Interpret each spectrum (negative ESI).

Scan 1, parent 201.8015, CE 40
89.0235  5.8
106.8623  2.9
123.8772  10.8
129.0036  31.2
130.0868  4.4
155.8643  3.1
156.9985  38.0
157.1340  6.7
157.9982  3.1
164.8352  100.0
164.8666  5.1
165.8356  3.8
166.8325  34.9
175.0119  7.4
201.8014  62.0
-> No confident match or formula. Retention time: 2.6 min.

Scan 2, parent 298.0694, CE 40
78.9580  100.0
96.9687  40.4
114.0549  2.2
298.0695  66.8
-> Tentatively O=C(O)C1CCCN1CC(O)C(O)COP(=O)(O)O (C9H18NO8P, [M-H]-). Likely class: Carboxylic acids and derivatives. Confidence 0.60. Retention time: 1.3 min.
Annotated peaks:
- 78.9580 = O3P-
- 96.9687 = H2O4P-
- 298.0695 = C9H17NO8P- precursor
Structure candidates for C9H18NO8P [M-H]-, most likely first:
- O=C(O)C1CCCN1CC(O)C(O)COP(=O)(O)O (60%)
- Phosphopantothenic acid, CC(C)(COP(=O)(O)O)C(O)C(=O)NCCC(=O)O (3%)
- other (37%)

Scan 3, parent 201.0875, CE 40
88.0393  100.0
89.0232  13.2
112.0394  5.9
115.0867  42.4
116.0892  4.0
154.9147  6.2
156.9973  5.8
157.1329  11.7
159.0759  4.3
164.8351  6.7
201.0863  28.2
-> [M-H]- of C8H14N2O4; a weak lead is 2-[[(2S)-2-acetamidopropanoyl]amino]propanoic acid, CC(=O)NC(C)C(=O)NC(C)C(=O)O or something close to it. Likely class: Carboxylic acids and derivatives. Confidence 0.70. Retention time: 1.4 min.
Annotated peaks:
- 88.0393 = C3H6NO2-
- 89.0232 = C3H5O3-
- 112.0394 = C5H6NO2- (loss of C3H7NO2)
- 115.0867 = C5H11N2O- (loss of C3H2O3)
- 159.0759 = C6H11N2O3- (loss of C2H2O)
- 201.0863 = C8H13N2O4- precursor
Structure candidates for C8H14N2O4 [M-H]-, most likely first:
- 2-[[(2S)-2-acetamidopropanoyl]amino]propanoic acid, CC(=O)NC(C)C(=O)NC(C)C(=O)O (70%)
- other (30%)

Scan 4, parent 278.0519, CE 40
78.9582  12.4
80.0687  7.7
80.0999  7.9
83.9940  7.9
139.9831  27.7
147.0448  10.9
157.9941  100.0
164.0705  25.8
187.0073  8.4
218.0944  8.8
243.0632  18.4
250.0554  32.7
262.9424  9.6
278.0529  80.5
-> Formula candidates: C10H16NO4S2- (score 0.33, explains 44%). Neutral losses: CO to 250.0554. Retention time: 1.7 min.

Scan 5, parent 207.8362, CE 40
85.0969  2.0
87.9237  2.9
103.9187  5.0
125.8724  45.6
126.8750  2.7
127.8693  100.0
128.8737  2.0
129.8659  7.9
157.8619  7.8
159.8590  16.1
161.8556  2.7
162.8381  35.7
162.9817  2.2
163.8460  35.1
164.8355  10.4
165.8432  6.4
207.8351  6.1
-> Likely inorganic or metal-containing ion. Confidence 0.80. Retention time: 2.6 min.

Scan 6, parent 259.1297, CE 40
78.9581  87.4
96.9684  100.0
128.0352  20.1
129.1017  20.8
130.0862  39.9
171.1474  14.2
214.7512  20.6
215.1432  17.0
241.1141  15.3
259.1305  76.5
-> Neutral losses: C5H7NO3 to 130.0862. Retention time: 1.4 min.

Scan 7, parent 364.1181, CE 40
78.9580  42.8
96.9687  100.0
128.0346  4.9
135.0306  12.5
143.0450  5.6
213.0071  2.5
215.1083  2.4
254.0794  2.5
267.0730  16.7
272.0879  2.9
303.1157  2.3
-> Unknown. Retention time: 1.4 min.

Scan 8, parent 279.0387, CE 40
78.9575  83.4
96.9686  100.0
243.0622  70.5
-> Likely inorganic or metal-containing ion. Confidence 0.80. Retention time: 1.4 min.

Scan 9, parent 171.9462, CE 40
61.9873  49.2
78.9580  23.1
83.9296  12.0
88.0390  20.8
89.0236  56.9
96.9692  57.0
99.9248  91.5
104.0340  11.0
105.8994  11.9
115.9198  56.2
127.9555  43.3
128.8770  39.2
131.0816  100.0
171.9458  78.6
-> Likely inorganic or metal-containing ion. Confidence 0.80. Retention time: 1.5 min.

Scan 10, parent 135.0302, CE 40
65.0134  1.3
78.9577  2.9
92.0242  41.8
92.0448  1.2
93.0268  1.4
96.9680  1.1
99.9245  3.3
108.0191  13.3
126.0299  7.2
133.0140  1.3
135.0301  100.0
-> Tentative composition C4H7O5-. Another ion of the same compound would help confirm this. Retention time: 1.4 min.

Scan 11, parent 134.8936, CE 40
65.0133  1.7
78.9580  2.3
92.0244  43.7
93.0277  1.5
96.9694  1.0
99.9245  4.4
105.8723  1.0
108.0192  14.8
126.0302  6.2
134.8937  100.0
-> Unknown. The spectrum may be mixed. Retention time: 1.4 min.

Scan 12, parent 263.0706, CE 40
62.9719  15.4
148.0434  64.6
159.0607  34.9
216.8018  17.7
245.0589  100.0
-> Ion C9H15N2O5S-, likely [M-H]- of C9H16N2O5S; structure open. Likely class: Carboxylic acids and derivatives. This scan alone may not settle the call. Confidence 0.93. Retention time: 1.4 min.
Annotated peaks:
- 148.0434 = C5H10NO2S-
- 245.0589 = C9H13N2O4S- (loss of H2O)
Structure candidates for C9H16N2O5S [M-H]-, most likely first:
- Asp-Met, CSCCC(NC(=O)C(N)CC(=O)O)C(=O)O (44%)
- other (56%)

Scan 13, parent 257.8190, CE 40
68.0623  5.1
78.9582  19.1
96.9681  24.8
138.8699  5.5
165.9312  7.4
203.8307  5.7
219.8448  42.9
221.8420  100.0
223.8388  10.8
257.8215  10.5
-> Likely inorganic or metal-containing ion. Confidence 0.80. Retention time: 1.9 min.

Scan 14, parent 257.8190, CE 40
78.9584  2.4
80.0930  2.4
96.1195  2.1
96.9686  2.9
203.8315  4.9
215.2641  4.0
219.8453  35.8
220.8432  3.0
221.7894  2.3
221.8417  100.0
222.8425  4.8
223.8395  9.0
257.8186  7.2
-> Likely inorganic or metal-containing ion. Confidence 0.80. Retention time: 2.4 min.

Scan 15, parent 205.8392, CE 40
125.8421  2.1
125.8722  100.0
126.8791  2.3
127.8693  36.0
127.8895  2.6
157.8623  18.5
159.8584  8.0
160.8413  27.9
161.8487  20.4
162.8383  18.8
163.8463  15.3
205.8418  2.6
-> Likely inorganic or metal-containing ion. Confidence 0.80. Retention time: 2.6 min.

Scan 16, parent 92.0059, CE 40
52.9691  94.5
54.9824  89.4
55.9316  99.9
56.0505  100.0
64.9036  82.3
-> Likely inorganic or metal-containing ion. Confidence 0.65. Retention time: 2.8 min.

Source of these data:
Sample origin: Homo sapiens
MS platform: Thermo Q Exactive HF-X Orbitrap
Study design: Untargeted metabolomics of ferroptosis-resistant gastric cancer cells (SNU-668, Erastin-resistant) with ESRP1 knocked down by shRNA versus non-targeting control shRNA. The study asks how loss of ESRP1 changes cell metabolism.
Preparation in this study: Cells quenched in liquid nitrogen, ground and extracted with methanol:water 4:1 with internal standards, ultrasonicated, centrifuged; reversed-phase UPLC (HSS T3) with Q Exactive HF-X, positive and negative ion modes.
Strain: SNU-668 Erastin-resistant
Material: gastric cancer cells
Genotype: ESRP1 knockdown (shRNA)
Method: negative ion mode
Project: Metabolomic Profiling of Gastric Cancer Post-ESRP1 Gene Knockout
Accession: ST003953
